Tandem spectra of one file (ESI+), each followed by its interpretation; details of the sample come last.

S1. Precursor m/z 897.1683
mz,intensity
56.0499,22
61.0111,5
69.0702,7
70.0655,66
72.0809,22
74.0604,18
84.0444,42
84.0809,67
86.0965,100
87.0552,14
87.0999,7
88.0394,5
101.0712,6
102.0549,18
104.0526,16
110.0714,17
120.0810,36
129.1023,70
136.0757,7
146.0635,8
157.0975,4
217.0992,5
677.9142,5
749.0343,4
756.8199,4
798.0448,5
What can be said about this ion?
By mass alone: 136.0757 C8H10NO+, 129.1023 C6H13N2O+, 120.0810 C8H10N+, 110.0714 C5H8N3+, 102.0549 C4H8NO2+, 101.0712 C4H9N2O+, 87.0552 C3H7N2O+, 86.0965 C5H12N+, 84.0809 C5H10N+, 84.0444 C4H6NO+, 74.0604 C3H8NO+, 72.0809 C4H10N+, 70.0655 C4H8N+, 69.0702 C5H9+, 56.0499 C3H6N+. It comes off at 718 s.

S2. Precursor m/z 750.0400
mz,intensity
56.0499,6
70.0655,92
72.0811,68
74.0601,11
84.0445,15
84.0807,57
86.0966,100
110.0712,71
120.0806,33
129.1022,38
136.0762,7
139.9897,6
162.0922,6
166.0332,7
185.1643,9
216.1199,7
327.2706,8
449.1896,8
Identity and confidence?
By mass alone: 136.0762 C8H10NO+, 129.1022 C6H13N2O+, 120.0806 C8H10N+, 110.0712 C5H8N3+, 86.0966 C5H12N+, 84.0807 C5H10N+, 84.0445 C4H6NO+, 74.0601 C3H8NO+, 72.0811 C4H10N+, 70.0655 C4H8N+, 56.0499 C3H6N+. It comes off at 390 s.

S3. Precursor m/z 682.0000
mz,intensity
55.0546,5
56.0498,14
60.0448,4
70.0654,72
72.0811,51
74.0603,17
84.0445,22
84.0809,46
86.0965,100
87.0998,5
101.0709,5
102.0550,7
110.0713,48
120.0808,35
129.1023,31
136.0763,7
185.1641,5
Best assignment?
By mass alone: 136.0763 C8H10NO+, 129.1023 C6H13N2O+, 120.0808 C8H10N+, 110.0713 C5H8N3+, 102.0550 C4H8NO2+, 101.0709 C4H9N2O+, 86.0965 C5H12N+, 84.0809 C5H10N+, 84.0445 C4H6NO+, 74.0603 C3H8NO+, 72.0811 C4H10N+, 70.0654 C4H8N+, 56.0498 C3H6N+, 55.0546 C4H7+. It comes off at 369 s.

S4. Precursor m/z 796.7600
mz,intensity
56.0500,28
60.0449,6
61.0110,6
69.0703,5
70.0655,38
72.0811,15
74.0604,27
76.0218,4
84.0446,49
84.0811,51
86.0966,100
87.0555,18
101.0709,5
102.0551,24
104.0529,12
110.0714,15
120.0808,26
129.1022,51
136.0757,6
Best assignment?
By mass alone: 136.0757 C8H10NO+, 129.1022 C6H13N2O+, 120.0808 C8H10N+, 110.0714 C5H8N3+, 102.0551 C4H8NO2+, 101.0709 C4H9N2O+, 87.0555 C3H7N2O+, 86.0966 C5H12N+, 84.0811 C5H10N+, 84.0446 C4H6NO+, 74.0604 C3H8NO+, 72.0811 C4H10N+, 70.0655 C4H8N+, 60.0449 C2H6NO+, 56.0500 C3H6N+. It comes off at 721 s.

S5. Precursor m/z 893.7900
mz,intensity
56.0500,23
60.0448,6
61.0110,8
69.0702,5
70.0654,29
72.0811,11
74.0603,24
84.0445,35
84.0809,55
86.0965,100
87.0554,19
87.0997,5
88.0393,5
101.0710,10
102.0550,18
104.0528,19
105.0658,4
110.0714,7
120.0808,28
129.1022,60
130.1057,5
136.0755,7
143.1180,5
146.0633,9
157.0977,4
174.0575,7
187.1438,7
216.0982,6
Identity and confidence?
By mass alone: 136.0755 C8H10NO+, 129.1022 C6H13N2O+, 120.0808 C8H10N+, 110.0714 C5H8N3+, 102.0550 C4H8NO2+, 101.0710 C4H9N2O+, 87.0554 C3H7N2O+, 86.0965 C5H12N+, 84.0809 C5H10N+, 84.0445 C4H6NO+, 74.0603 C3H8NO+, 72.0811 C4H10N+, 70.0654 C4H8N+, 69.0702 C5H9+, 60.0448 C2H6NO+, 56.0500 C3H6N+. It comes off at 719 s.

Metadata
Sample origin: Mus musculus
Acquired on: Q Exactive
Preparation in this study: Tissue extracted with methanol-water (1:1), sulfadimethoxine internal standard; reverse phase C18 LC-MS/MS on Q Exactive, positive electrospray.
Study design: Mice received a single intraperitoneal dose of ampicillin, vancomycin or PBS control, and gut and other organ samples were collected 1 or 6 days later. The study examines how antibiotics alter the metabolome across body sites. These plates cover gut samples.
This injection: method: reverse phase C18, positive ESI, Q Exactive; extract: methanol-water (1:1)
Dataset: ABX 3D Mouse Plates 1-16
